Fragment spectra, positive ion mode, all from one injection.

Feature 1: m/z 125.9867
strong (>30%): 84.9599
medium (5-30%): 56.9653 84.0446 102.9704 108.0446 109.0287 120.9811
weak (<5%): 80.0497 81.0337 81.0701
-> Likely calcium adduct ion: CaC3H4NO2+. Confidence 0.65. It comes off at 57 s.

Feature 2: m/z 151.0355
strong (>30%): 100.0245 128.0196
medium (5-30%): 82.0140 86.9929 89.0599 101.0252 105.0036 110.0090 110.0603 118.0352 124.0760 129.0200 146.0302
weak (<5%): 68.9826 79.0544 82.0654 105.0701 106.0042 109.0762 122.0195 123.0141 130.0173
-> Likely magnesium adduct ion: MgC5H7N2O2+. Confidence 0.79. It comes off at 57 s.

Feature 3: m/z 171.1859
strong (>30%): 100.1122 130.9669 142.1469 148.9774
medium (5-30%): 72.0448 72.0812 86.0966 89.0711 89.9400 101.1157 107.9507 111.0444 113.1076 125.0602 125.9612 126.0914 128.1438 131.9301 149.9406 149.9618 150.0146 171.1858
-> The ion is C10H23N2+. A better scan would help confirm this. It comes off at 58 s.

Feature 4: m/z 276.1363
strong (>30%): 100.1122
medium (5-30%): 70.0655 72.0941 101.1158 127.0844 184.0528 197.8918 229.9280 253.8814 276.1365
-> Formula candidates: C12H23NO4P+ (40% of fragment height). Low-mass fragments fit 100.1122 C6H14N+, 70.0655 C4H8N+. It comes off at 60 s.

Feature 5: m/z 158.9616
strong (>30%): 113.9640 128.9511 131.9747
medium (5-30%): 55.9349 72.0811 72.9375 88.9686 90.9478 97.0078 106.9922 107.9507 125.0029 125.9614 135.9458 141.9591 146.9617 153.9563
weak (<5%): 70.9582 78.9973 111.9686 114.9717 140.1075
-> Reads as inorganic or metal-containing ion. Confidence 0.80. It comes off at 60 s.

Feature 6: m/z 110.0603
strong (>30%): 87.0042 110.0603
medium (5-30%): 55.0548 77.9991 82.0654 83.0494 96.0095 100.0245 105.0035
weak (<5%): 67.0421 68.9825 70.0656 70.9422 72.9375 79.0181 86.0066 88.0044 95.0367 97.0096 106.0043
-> The ion is C6H8NO+. A better scan would help confirm this. It comes off at 60 s.

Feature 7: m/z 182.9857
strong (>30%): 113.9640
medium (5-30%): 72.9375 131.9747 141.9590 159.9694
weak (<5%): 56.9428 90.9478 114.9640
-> Reads as inorganic or metal-containing ion. Confidence 0.80. It comes off at 64 s.

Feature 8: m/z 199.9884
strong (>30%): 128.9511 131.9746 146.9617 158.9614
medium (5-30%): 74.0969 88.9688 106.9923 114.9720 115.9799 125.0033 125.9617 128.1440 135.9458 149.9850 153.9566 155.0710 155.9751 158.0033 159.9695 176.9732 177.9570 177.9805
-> Reads as inorganic or metal-containing ion. Confidence 0.80. It comes off at 66 s.

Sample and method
Organism: Homo sapiens
Acquired on: Q Exactive
Preparation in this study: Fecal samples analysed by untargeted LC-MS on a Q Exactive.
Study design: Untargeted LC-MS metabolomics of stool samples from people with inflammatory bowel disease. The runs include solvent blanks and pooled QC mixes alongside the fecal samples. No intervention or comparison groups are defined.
Material: feces
Clinical group: inflammatory bowel disease
Dataset: IBD Stool Samples Metabolomics
Keywords: metabolomics, LCMS, Untargeted Metabolomics, Stool
Accession: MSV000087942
